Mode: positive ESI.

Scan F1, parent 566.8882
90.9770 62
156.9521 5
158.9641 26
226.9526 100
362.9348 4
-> Reads as inorganic or metal-containing ion. Eluted at 1398 s.

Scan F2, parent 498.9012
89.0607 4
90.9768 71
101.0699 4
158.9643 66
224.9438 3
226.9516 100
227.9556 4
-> Probably not a sample metabolite as such: salt cluster ion, C7H3O10F6Na6+. Eluted at 1398 s.

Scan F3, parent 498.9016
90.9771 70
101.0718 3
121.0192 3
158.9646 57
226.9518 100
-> Probably not a sample metabolite as such: salt cluster ion, C7H3O10F6Na6+. Eluted at 1399 s.

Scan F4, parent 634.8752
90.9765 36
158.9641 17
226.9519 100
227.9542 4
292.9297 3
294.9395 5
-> Reads as inorganic or metal-containing ion. Eluted at 1399 s.

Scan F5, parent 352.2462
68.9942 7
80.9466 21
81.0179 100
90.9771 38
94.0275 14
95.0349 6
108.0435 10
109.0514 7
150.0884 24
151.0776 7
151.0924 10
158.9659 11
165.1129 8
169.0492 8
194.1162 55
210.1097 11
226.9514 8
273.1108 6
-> Ion C18H35NNaO4+, likely [M+Na]+ of C18H35NO4; structure open. Eluted at 1399 s.
Peak formulas, by exact mass: m/z 68.9942 CH2NaO2+; m/z 81.0179 CH5O4+; m/z 95.0349 C2H7O4+; m/z 108.0435 C6H6NO+; m/z 150.0884 C7H13NNaO+; m/z 165.1129 C7H17O4+; m/z 194.1162 C9H17NNaO2+; m/z 210.1097 C9H17NNaO3+
Chance of each structure for C18H35NO4 [M+Na]+: CCCCCCCCC1OOC(CCCCCCCC(N)=O)O1 (in silico) (0.18); other (0.82)

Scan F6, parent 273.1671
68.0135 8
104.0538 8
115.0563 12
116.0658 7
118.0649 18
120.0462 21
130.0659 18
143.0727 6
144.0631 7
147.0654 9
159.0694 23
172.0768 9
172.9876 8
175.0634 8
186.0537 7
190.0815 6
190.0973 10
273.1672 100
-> By mass alone: 118.0649 C8H8N+, 68.0135 C3H2NO+. Eluted at 1399 s.

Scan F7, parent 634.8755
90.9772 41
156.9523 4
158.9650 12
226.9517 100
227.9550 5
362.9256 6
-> Reads as inorganic or metal-containing ion. Eluted at 1400 s.

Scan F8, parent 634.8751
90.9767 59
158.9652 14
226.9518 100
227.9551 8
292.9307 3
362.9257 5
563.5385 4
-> Reads as inorganic or metal-containing ion. Eluted at 1400 s.

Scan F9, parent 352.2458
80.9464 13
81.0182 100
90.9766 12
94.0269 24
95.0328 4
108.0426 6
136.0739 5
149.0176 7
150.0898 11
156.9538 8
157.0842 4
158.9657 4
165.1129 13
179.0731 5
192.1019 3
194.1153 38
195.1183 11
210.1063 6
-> Ion C18H35NNaO4+, likely [M+Na]+ of C18H35NO4; structure open. Eluted at 1400 s.
Peak formulas, by exact mass: m/z 81.0182 CH5O4+; m/z 94.0269 C3H5NNaO+; m/z 108.0426 C4H7NNaO+; m/z 136.0739 C6H11NNaO+; m/z 150.0898 C7H13NNaO+; m/z 165.1129 C7H17O4+; m/z 194.1153 C9H17NNaO2+
Chance of each structure for C18H35NO4 [M+Na]+: CCCCCCCCC1OOC(CCCCCCCC(N)=O)O1 (in silico) (0.19); other (0.81)

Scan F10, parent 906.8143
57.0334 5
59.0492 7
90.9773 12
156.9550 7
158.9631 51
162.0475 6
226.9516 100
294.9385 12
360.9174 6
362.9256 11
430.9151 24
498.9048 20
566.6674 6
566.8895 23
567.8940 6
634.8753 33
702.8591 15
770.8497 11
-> By mass alone: 59.0492 C3H7O+, 57.0334 C3H5O+. Eluted at 1401 s.

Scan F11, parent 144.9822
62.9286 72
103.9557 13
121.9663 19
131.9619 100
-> Reads as inorganic or metal-containing ion. Eluted at 1401 s.

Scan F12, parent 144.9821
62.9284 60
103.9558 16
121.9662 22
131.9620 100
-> Reads as inorganic or metal-containing ion. Eluted at 1402 s.

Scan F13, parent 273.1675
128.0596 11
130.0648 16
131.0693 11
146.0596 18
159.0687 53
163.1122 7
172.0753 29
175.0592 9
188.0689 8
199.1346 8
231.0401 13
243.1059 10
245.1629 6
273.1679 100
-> Not annotated. Eluted at 1402 s.

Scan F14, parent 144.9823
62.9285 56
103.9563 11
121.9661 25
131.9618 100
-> Reads as inorganic or metal-containing ion. Eluted at 1403 s.

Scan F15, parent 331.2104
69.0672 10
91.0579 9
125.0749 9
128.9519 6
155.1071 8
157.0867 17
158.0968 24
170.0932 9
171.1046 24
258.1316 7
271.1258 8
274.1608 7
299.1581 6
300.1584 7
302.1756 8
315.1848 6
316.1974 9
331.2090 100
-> By mass alone: 155.1071 C9H15O2+. Eluted at 1403 s.

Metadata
Organism or sample type: Pseudomonas aeruginosa
Mass spectrometer: timsTOF Pro
Time: grown to OD600 about 2
Material: bacterial cell pellet
Medium: LB medium
Method: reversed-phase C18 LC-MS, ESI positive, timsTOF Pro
Strain: isolate F2030
Extract: methanol
Study: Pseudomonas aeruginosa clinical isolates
